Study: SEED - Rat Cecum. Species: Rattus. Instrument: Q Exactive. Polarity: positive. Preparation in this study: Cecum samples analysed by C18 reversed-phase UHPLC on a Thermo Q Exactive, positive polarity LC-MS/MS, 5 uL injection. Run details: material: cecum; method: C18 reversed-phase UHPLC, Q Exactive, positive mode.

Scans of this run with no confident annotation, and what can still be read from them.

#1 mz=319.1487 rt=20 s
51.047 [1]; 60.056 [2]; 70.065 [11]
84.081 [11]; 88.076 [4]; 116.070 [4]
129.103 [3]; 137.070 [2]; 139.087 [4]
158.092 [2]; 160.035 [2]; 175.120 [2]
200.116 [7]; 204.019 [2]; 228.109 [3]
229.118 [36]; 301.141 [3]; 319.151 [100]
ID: Mass differences fit C8H13NO5 to 116.070. Low-mass fragments fit 158.092 C6H12N3O2+, 139.087 C7H11N2O+, 129.103 C6H13N2O+, 116.070 C5H10NO2+, 88.076 C4H10NO+, 84.081 C5H10N+, 70.065 C4H8N+. Often a marker: 84.081 (lysine or pipecolate immonium), 70.065 (proline immonium); isomers are possible. Ranked ion formulas (unconfirmed): C13H23N2O7+ (71% of fragment height).

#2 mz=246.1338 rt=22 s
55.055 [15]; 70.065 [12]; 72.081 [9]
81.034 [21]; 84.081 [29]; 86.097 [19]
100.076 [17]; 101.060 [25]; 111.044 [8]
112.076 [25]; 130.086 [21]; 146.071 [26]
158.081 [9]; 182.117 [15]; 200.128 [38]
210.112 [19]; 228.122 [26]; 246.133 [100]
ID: Ion C11H20NO5+, likely [M+H]+ of C11H19NO5; structure open. Estimated probability 0.82.
Annotated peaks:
55.055: C4H7+
70.065: C4H8N+
72.081: C4H10N+
81.034: C5H5O+
84.081: C5H10N+
86.097: C5H12N+
100.076: C5H10NO+
101.060: C5H9O2+
111.044: C6H7O2+
112.076: C6H10NO+
130.086: C6H12NO2+
158.081: C7H12NO3+ (C4H8O2 lost)
182.117: C10H16NO2+ (CH2O2 + H2O lost)
200.128: C10H18NO3+ (CH2O2 lost)
210.112: C11H16NO3+ (2 H2O lost)
228.122: C11H18NO4+ (H2O lost)
246.133: C11H20NO5+ (precursor)

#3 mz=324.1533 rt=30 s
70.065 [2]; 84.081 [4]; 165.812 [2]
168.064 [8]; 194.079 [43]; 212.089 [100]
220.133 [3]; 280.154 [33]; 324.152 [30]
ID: Ion C13H23N3NaO5+, likely [M+Na]+ of C13H23N3O5; structure open. Another ion of the same compound would help confirm this. Estimated probability 0.86.
Annotated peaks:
84.081: C5H10N+
168.064: C6H11NNaO3+
194.079: C8H13NNaO3+
212.089: C8H15NNaO4+
324.152: C13H23N3NaO5+ (precursor)

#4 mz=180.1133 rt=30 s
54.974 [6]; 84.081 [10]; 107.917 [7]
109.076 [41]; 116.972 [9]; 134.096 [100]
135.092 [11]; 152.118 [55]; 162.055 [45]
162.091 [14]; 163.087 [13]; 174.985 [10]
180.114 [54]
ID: Ion C9H14N3O+, likely [M+H]+ of C9H13N3O; structure open.

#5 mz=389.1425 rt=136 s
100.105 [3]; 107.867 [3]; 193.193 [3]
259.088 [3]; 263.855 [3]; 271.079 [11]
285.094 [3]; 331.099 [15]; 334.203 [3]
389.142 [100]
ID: Ranked ion formulas (unconfirmed): C15H26NaO10+ (56% of fragment height).

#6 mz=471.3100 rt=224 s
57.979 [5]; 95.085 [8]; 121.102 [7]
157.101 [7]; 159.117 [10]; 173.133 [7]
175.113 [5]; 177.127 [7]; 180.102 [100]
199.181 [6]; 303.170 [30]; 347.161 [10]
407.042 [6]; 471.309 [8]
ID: Low-mass fragments fit 159.117 C12H15+, 157.101 C12H13+, 121.102 C9H13+, 95.085 C7H11+.

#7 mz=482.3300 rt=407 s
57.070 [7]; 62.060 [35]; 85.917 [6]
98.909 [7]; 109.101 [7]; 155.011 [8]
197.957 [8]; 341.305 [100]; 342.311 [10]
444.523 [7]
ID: Tentative composition C27H48NO4S+. The call may need more than this one scan. Estimated probability 0.66.
Annotated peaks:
57.070: C4H9+
62.060: C2H8NO+
109.101: C8H13+
341.305: C21H41O3+
Possible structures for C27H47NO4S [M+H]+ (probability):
CC(CCC(=O)NCCS(C)=O)C1CCC2C3C(O)CC4CC(O)CCC4(C)C3CCC12C 14%
CC(CCC(=O)NCCS(C)=O)C1CCC2C3CCC4CC(O)CCC4(C)C3CC(O)C12C 9%
CC(CCC(=O)NCCS(C)=O)C1CCC2C3CC(O)C4CC(O)CCC4(C)C3CCC12C (in silico) 3%
not listed 74%

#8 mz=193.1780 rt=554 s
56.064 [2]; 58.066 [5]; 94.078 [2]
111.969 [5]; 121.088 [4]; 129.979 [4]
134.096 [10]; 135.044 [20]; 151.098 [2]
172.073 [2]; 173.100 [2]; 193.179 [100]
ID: Ion formula C13H22N+; adduct and structure open. What was isolated is the M+1 isotope of that ion.

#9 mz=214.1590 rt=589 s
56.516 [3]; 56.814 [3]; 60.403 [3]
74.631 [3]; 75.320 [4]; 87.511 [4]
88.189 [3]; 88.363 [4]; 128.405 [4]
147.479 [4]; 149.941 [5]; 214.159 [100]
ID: Likely inorganic or metal-containing ion. A better scan would help confirm this. Estimated probability 0.78.
